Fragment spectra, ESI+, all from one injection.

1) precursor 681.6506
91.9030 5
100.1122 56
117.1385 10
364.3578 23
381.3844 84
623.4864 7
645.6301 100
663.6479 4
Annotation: Tentatively CCCCCCC(O)CCCCCCCCCCC(=O)NCCCCCCNC(=O)CCCCCCCCCCC(O)CCCCCC or a related isomer (C42H84N2O4, [M+H]+). Likely class: Fatty Acyls. Elutes at 8.9 min.
Peak assignments: 645.6301 = C42H81N2O2+ (loss of 2 H2O); 381.3844 = C24H49N2O+; 364.3578 = C24H46NO+; 117.1385 = C6H17N2+; 100.1122 = C6H14N+
Possible structures for C42H84N2O4 [M+H]+ (probability): CCCCCCC(O)CCCCCCCCCCC(=O)NCCCCCCNC(=O)CCCCCCCCCCC(O)CCCCCC 58%; none of these 42%

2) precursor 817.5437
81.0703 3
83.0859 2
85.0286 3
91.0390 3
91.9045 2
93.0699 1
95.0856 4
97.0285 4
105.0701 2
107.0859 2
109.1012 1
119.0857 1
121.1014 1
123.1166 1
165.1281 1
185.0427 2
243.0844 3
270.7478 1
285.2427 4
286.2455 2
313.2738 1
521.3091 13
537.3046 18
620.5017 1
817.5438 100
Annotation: By mass alone: 165.1281 C11H17O+, 123.1166 C9H15+, 121.1014 C9H13+, 119.0857 C9H11+, 109.1012 C8H13+, 107.0859 C8H11+, 105.0701 C8H9+, 97.0285 C5H5O2+, 95.0856 C7H11+, 93.0699 C7H9+, 91.0390 C3H7O3+, 85.0286 C4H5O2+, 83.0859 C6H11+, 81.0703 C6H9+. Elutes at 9.0 min.

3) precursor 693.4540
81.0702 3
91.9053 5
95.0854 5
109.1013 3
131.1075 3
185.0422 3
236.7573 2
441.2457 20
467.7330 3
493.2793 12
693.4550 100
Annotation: By mass alone: 109.1013 C8H13+, 95.0854 C7H11+, 81.0702 C6H9+. Elutes at 9.0 min.

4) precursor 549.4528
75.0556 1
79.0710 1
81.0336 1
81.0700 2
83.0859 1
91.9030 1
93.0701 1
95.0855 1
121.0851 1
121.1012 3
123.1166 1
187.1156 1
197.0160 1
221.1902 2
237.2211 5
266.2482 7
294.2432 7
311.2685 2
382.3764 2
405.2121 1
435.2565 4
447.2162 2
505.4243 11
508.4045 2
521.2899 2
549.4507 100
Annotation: By mass alone: 123.1166 C9H15+, 121.1012 C9H13+, 95.0855 C7H11+, 93.0701 C7H9+, 83.0859 C6H11+, 81.0700 C6H9+, 81.0336 C5H5O+, 75.0556 C2H7N2O+. Elutes at 9.0 min.

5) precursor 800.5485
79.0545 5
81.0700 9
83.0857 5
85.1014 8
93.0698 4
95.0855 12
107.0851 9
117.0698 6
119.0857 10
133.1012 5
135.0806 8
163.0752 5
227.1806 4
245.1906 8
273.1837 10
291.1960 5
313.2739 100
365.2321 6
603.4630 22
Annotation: By mass alone: 135.0806 C9H11O+, 119.0857 C9H11+, 117.0698 C9H9+, 107.0851 C8H11+, 95.0855 C7H11+, 85.1014 C6H13+, 83.0857 C6H11+, 81.0700 C6H9+. Elutes at 9.0 min.

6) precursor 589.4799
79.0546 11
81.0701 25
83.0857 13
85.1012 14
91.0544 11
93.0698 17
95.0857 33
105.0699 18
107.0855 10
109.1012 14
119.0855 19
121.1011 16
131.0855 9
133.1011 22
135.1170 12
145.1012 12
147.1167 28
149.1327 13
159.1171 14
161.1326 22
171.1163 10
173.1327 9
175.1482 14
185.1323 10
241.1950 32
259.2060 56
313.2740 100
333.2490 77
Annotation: Tentative composition C33H61N6O3+. This ion alone may not settle the call. Elutes at 9.0 min.
Peak assignments: 313.2740 = C19H37O3+; 259.2060 = C18H27O+; 241.1950 = C18H25+; 185.1323 = C14H17+; 175.1482 = C13H19+; 173.1327 = C13H17+; 171.1163 = C13H15+; 161.1326 = C12H17+; 159.1171 = C12H15+; 149.1327 = C11H17+; 147.1167 = C11H15+; 145.1012 = C11H13+; 135.1170 = C10H15+; 133.1011 = C10H13+; 131.0855 = C10H11+; 121.1011 = C9H13+; 119.0855 = C9H11+; 109.1012 = C8H13+; 107.0855 = C8H11+; 105.0699 = C8H9+; 95.0857 = C7H11+; 93.0698 = C7H9+; 91.0544 = C7H7+; 85.1012 = C6H13+; 83.0857 = C6H11+; 81.0701 = C6H9+; 79.0546 = C6H7+

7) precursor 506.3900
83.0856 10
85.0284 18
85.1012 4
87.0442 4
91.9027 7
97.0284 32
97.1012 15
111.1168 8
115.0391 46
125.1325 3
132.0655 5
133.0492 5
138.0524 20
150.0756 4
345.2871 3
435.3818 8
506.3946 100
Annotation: By mass alone: 132.0655 C5H10NO3+, 125.1325 C9H17+, 115.0391 C5H7O3+, 111.1168 C8H15+, 97.1012 C7H13+, 97.0284 C5H5O2+, 87.0442 C4H7O2+, 85.1012 C6H13+, 85.0284 C4H5O2+, 83.0856 C6H11+. Elutes at 9.0 min.

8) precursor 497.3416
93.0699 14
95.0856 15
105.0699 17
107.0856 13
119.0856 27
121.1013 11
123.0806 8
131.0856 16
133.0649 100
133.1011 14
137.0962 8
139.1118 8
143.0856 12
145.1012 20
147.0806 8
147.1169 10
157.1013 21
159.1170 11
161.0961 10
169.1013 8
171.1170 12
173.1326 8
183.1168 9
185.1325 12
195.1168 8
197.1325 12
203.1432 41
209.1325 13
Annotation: Tentatively CC(C=O)=CC=CC(C)=CC=CC(C)=CC=CC=C(C)C=CC=C(C)C=CC1=C(C)C(=O)CCC1(C)C or a related isomer (C35H44O2, [M+H]+). Likely class: Prenol lipids. Elutes at 9.1 min.
Peak assignments: 209.1325 = C16H17+; 203.1432 = C14H19O+; 197.1325 = C15H17+; 195.1168 = C15H15+; 185.1325 = C14H17+; 183.1168 = C14H15+; 173.1326 = C13H17+; 171.1170 = C13H15+; 169.1013 = C13H13+; 161.0961 = C11H13O+; 159.1170 = C12H15+; 157.1013 = C12H13+; 147.1169 = C11H15+; 147.0806 = C10H11O+; 145.1012 = C11H13+; 143.0856 = C11H11+; 139.1118 = C9H15O+; 137.0962 = C9H13O+; 133.1011 = C10H13+; 133.0649 = C9H9O+; 131.0856 = C10H11+; 123.0806 = C8H11O+; 121.1013 = C9H13+; 119.0856 = C9H11+; 107.0856 = C8H11+; 105.0699 = C8H9+; 95.0856 = C7H11+; 93.0699 = C7H9+
Possible structures (probability): CC(C=O)=CC=CC(C)=CC=CC(C)=CC=CC=C(C)C=CC=C(C)C=CC1=C(C)C(=O)CCC1(C)C as [M+H]+ 26%; CC(C=CC=C(C)C=CC(=O)C(C)(C)O)=CC=CC=C(C)C=CC=C(C)C=CC1=C(C)C(=O)CCC1(C)C as [M+H-H2O]+ 5%; CC(=O)C=CC=CC(C)=CC=CC(C)=CC=CC=C(C)C=CC=C(C)C=CC1=C(C)C(=O)CCC1(C)C as [M+H]+ (in silico) 5%; none of these 64%

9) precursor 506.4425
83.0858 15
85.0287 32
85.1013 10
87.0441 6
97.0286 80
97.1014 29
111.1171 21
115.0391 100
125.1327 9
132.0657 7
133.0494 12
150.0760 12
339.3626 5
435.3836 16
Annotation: Tentative composition C28H60NO6+. Elutes at 9.1 min.
Peak assignments: 435.3836 = C28H51O3+ (loss of H9NO3); 339.3626 = C23H47O+; 150.0760 = C5H12NO4+; 133.0494 = C5H9O4+; 125.1327 = C9H17+; 115.0391 = C5H7O3+; 111.1171 = C8H15+; 97.1014 = C7H13+; 97.0286 = C5H5O2+; 87.0441 = C4H7O2+; 85.1013 = C6H13+; 85.0287 = C4H5O2+; 83.0858 = C6H11+
Possible structures for C28H56O6 [M+NH4]+ (probability): 2-docosoxy-6-(hydroxymethyl)oxane-3,4,5-triol, CCCCCCCCCCCCCCCCCCCCCCOC1OC(CO)C(O)C(O)C1O 11%; none of these 89%

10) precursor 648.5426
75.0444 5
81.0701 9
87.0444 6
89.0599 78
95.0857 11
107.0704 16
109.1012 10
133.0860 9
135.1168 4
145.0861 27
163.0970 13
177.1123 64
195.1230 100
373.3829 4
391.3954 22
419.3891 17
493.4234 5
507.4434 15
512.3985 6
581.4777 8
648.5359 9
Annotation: Candidate ion formulas, none certain: C36H74NO8+, score 0.38. By mass alone: 163.0970 C7H15O4+, 145.0861 C7H13O3+, 133.0860 C6H13O3+, 109.1012 C8H13+, 107.0704 C4H11O3+, 95.0857 C7H11+, 89.0599 C4H9O2+, 87.0444 C4H7O2+, 81.0701 C6H9+, 75.0444 C3H7O2+. Possible markers: 89.0599 (polyethylene glycol unit). Elutes at 9.1 min.

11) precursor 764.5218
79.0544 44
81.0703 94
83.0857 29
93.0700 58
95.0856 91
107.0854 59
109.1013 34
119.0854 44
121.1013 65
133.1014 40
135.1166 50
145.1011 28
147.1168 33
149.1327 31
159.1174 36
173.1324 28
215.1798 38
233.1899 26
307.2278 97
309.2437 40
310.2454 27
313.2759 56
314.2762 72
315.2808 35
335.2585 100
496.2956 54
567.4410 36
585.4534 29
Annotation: Tentative composition C43H75NO8P+. Elutes at 9.1 min.
Peak assignments: 585.4534 = C37H61O5+; 496.2956 = C27H45O6P+•; 335.2585 = C21H35O3+; 313.2759 = C22H35N+•; 309.2437 = C19H33O3+; 307.2278 = C19H31O3+; 233.1899 = C16H25O+; 215.1798 = C16H23+; 173.1324 = C13H17+; 159.1174 = C12H15+; 149.1327 = C11H17+; 147.1168 = C11H15+; 145.1011 = C11H13+; 135.1166 = C10H15+; 133.1014 = C10H13+; 121.1013 = C9H13+; 119.0854 = C9H11+; 109.1013 = C8H13+; 107.0854 = C8H11+; 95.0856 = C7H11+; 93.0700 = C7H9+; 83.0857 = C6H11+; 81.0703 = C6H9+; 79.0544 = C6H7+

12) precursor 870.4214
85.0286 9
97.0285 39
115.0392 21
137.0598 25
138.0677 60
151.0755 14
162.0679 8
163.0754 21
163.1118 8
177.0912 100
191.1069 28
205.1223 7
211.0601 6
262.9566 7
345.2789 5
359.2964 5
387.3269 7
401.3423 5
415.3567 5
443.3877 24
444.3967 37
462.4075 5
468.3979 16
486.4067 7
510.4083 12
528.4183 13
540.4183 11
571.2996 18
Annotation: By mass alone: 163.1118 C11H15O+, 115.0392 C5H7O3+, 97.0285 C5H5O2+, 85.0286 C4H5O2+. Elutes at 9.2 min.

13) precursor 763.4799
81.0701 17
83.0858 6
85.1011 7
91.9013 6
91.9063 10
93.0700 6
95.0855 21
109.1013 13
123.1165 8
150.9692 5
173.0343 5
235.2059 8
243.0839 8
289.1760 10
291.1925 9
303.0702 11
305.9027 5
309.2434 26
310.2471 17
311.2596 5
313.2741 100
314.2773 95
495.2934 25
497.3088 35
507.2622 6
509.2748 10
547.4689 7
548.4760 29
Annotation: By mass alone: 123.1165 C9H15+, 109.1013 C8H13+, 95.0855 C7H11+, 93.0700 C7H9+, 85.1011 C6H13+, 83.0858 C6H11+, 81.0701 C6H9+. Elutes at 9.2 min.

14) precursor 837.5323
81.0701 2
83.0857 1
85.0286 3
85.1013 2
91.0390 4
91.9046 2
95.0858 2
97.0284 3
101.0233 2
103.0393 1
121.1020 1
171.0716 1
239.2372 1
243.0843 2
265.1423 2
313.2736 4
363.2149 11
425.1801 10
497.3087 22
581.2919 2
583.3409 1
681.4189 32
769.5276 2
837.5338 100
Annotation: By mass alone: 101.0233 C4H5O3+, 97.0284 C5H5O2+, 95.0858 C7H11+, 91.0390 C3H7O3+, 85.1013 C6H13+, 85.0286 C4H5O2+, 81.0701 C6H9+. Elutes at 9.2 min.

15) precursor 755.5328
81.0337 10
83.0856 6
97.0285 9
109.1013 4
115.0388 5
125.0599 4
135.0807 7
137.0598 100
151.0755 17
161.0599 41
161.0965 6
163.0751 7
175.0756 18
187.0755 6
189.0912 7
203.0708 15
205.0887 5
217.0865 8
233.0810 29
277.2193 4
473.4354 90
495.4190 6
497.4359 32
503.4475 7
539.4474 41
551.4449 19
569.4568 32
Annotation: Candidate ion formulas, none certain: C41H76N2O8P+, score 0.20. By mass alone: 135.0807 C9H11O+, 97.0285 C5H5O2+, 83.0856 C6H11+, 81.0337 C5H5O+. Elutes at 9.2 min.

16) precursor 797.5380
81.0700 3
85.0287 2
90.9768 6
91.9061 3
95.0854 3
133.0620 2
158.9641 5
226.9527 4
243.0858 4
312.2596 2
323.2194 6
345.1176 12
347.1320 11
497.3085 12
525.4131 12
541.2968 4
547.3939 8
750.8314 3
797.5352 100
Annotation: By mass alone: 95.0854 C7H11+, 85.0287 C4H5O2+, 81.0700 C6H9+. Elutes at 9.2 min.

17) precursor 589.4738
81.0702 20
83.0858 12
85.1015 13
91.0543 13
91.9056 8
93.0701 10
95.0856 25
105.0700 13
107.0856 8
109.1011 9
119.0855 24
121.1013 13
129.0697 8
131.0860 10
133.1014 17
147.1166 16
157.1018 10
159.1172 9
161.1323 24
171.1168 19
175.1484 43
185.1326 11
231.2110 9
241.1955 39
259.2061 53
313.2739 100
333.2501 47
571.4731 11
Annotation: By mass alone: 171.1168 C13H15+, 161.1323 C12H17+, 159.1172 C12H15+, 157.1018 C12H13+, 147.1166 C11H15+, 133.1014 C10H13+, 131.0860 C10H11+, 129.0697 C10H9+, 121.1013 C9H13+, 119.0855 C9H11+, 109.1011 C8H13+, 107.0856 C8H11+, 105.0700 C8H9+, 95.0856 C7H11+, 93.0701 C7H9+, 91.0543 C7H7+, 85.1015 C6H13+, 83.0858 C6H11+, 81.0702 C6H9+. Elutes at 9.2 min.

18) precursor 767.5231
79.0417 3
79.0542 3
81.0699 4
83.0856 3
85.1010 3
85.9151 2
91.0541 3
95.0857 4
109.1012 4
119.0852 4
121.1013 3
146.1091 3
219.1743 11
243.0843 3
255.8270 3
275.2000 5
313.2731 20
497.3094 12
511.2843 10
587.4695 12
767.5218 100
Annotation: By mass alone: 121.1013 C9H13+, 119.0852 C9H11+, 109.1012 C8H13+, 95.0857 C7H11+, 91.0541 C7H7+, 85.1010 C6H13+, 83.0856 C6H11+, 81.0699 C6H9+, 79.0542 C6H7+. Elutes at 9.2 min.

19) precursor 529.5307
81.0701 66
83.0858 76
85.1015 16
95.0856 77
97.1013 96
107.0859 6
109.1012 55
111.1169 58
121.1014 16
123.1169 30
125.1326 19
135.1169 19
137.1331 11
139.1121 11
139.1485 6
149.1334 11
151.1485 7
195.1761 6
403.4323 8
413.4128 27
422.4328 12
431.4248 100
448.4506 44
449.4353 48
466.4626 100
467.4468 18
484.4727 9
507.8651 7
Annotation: Candidate ion formulas, none certain: C32H69N2O3+, score 0.43. By mass alone: 151.1485 C11H19+, 139.1485 C10H19+, 139.1121 C9H15O+, 137.1331 C10H17+, 135.1169 C10H15+, 125.1326 C9H17+, 123.1169 C9H15+, 121.1014 C9H13+, 111.1169 C8H15+, 109.1012 C8H13+, 107.0859 C8H11+, 97.1013 C7H13+, 95.0856 C7H11+, 85.1015 C6H13+, 83.0858 C6H11+, 81.0701 C6H9+. Elutes at 9.2 min.

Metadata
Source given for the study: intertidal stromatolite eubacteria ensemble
Mass spectrometer: Q Exactive
Preparation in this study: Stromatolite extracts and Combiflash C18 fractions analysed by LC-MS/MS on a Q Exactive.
Sample: setting: intertidal pool
Dataset: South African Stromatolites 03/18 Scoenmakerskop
